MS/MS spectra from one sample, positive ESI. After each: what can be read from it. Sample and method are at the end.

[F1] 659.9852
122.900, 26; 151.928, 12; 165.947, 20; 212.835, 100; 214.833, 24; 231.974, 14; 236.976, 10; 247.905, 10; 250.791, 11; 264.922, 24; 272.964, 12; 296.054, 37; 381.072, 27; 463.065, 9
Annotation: Reads as inorganic or metal-containing ion. Confidence 0.65. RT = 0.3 min

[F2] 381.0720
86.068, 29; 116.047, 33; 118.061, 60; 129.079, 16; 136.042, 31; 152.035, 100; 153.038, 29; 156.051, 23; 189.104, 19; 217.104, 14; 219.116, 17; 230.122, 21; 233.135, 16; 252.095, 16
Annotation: Reads as inorganic or metal-containing ion. A better scan would help confirm this. Confidence 0.50. RT = 0.4 min

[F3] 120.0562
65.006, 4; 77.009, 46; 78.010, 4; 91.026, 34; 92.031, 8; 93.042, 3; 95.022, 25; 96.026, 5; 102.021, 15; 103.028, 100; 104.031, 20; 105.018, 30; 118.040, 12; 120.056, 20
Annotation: Fragments with one fitting formula: 118.040 C6H4N3+. RT = 0.6 min

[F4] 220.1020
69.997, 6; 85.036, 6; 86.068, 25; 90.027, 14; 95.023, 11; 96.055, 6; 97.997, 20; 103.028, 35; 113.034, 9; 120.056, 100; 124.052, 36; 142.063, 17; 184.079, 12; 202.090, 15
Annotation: Precursor loses H2O to 202.090. Fragments with one fitting formula: 113.034 C4H5N2O2+. RT = 0.7 min

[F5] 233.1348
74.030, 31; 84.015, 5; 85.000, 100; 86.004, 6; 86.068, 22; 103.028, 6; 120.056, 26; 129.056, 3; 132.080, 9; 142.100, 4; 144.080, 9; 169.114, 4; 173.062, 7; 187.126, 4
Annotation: Unassigned. RT = 0.7 min

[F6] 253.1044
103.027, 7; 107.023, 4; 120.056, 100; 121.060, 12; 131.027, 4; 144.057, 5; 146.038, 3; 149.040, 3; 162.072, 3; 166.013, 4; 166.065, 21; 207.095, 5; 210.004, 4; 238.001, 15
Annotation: Unassigned. RT = 0.9 min

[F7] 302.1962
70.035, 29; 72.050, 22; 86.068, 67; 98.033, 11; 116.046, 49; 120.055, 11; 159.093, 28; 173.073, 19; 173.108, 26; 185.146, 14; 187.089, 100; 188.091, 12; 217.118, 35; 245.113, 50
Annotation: Fragments with one fitting formula: 120.055 C6H6N3+. RT = 0.9 min

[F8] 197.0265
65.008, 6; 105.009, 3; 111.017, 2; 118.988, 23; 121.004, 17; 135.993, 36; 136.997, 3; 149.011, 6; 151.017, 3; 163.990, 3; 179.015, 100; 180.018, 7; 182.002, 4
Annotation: Probably not a sample metabolite as such: calcium adduct ion, CaC5H14O3Cl+. Confidence 0.52. RT = 2.1 min

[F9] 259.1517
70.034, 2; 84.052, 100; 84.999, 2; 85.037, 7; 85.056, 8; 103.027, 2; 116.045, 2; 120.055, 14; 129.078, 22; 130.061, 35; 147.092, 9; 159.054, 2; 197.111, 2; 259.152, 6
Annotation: Fragments with one fitting formula: 147.092 C9H11N2+, 120.055 C6H6N3+. RT = 2.3 min

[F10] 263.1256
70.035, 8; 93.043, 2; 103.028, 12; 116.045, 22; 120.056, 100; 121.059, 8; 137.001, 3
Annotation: No confident match or formula. RT = 2.5 min

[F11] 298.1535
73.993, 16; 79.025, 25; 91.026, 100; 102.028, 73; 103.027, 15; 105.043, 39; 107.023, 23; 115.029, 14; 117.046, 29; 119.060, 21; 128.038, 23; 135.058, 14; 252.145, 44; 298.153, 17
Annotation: Fragments with one fitting formula: 119.060 C7H7N2+. RT = 2.5 min

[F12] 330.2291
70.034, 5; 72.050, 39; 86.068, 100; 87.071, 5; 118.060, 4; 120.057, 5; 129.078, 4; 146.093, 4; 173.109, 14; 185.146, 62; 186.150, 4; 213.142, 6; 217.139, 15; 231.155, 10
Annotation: Ion formula probably C17H32NO5+. A better scan would help confirm this. Much of the strong signal is not assigned to this ion. RT = 2.6 min

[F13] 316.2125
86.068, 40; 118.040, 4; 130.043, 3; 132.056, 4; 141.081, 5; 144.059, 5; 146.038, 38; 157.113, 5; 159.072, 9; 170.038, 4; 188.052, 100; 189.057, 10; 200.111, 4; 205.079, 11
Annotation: Ion formula probably C16H30NO5+. A better scan would help confirm this. Much of the strong signal is not assigned to this ion. RT = 2.7 min

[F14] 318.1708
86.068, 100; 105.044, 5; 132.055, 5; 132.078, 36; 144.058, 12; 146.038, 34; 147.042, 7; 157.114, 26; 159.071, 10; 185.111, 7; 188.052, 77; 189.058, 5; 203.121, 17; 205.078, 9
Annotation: Ion formula probably C18H24NO4+. A better scan would help confirm this. Much of the strong signal is not assigned to this ion. RT = 2.8 min

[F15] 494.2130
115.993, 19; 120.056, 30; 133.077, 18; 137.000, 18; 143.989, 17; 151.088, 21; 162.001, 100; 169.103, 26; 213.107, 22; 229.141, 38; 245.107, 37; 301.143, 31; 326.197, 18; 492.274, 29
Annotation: Unknown. RT = 2.8 min

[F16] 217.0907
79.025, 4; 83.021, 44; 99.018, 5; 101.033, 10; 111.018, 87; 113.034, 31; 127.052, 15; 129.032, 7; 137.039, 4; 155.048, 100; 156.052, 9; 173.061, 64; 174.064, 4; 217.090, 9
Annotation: Fragments with one fitting formula: 111.018 C4H3N2O2+. RT = 2.8 min

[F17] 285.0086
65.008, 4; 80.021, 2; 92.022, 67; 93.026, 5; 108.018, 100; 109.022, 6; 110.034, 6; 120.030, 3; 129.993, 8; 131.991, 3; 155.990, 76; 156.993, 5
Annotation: No confident match or formula. RT = 2.8 min

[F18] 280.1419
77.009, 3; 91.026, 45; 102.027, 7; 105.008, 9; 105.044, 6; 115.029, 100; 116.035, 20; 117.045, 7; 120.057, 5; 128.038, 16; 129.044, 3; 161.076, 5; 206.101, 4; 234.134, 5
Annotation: Fragments with one fitting formula: 117.045 C7H5N2+, 105.044 C6H5N2+. Candidate ion formulas, none certain: C12H18N5O3+ (score 0.16, explains 61%). RT = 2.9 min

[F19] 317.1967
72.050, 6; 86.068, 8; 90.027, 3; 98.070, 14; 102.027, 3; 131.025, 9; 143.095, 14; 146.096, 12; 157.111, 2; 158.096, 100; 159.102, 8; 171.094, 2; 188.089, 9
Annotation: Fragments with one fitting formula: 158.096 C11H12N+, 146.096 C10H12N+. RT = 2.9 min

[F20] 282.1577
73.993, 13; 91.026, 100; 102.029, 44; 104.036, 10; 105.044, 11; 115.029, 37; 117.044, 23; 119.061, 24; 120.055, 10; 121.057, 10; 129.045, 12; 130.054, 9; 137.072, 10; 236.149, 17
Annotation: Fragments with one fitting formula: 129.045 C8H5N2+, 120.055 C6H6N3+, 117.044 C7H5N2+. RT = 2.9 min

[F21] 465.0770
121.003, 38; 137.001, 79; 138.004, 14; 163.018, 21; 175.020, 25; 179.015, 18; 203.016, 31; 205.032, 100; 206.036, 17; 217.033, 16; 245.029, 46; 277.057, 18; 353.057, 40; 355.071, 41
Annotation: No annotation. RT = 2.9 min

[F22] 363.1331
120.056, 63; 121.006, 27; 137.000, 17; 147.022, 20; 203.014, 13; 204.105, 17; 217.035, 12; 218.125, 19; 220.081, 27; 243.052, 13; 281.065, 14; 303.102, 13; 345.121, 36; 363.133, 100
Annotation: Precursor loses H2O to 345.121. RT = 3.0 min

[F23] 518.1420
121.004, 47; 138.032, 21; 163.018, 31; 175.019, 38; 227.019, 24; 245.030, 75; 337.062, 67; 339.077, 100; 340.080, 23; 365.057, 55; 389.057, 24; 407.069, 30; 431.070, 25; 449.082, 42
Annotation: Reads as metal adduct ion. Confidence 0.58. RT = 3.1 min

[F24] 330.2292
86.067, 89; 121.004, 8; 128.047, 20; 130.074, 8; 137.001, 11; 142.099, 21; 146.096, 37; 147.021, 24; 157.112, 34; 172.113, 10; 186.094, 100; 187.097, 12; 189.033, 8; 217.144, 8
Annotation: Unassigned. RT = 3.1 min

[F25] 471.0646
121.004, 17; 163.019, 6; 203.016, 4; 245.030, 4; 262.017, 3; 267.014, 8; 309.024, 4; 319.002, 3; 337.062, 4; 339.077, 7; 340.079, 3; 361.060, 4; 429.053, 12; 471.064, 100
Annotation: Probably not a sample metabolite as such: calcium adduct ion, CaC18H23O10S+. Confidence 0.55. RT = 3.3 min

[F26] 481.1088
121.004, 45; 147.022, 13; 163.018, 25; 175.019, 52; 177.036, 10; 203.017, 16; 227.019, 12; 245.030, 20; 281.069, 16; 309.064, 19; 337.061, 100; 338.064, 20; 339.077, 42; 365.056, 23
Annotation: Unknown. RT = 3.4 min

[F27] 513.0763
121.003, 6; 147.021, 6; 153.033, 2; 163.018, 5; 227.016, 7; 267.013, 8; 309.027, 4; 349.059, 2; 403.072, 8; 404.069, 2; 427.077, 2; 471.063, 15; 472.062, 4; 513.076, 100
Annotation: Precursor loses C2H2O to 471.063. RT = 3.5 min

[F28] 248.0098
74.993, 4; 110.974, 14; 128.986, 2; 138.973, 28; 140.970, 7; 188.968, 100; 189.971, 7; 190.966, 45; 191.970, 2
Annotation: Reads as inorganic or metal-containing ion. Confidence 0.80. RT = 3.7 min

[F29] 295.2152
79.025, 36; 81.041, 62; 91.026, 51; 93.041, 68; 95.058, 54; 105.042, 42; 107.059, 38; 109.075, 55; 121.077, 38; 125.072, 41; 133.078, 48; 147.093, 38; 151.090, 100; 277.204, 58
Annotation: Precursor loses H2O to 277.204. Fragments with one fitting formula: 125.072 C6H9N2O+. RT = 3.8 min

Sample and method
Sample origin: Pholiota flammans
Acquired on: impact HD
Study design: Wild mushroom fruiting bodies collected at a regional mushroom festival were profiled by untargeted LC-MS/MS to catalogue their metabolites. Samples are many different species with no treatment groups; blanks and QC runs are included.
Material: mushroom fruiting body tissue
Setting: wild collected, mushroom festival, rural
Extract: methanol
Data set: Mount Pisgah Mushrooms 2019 Samples
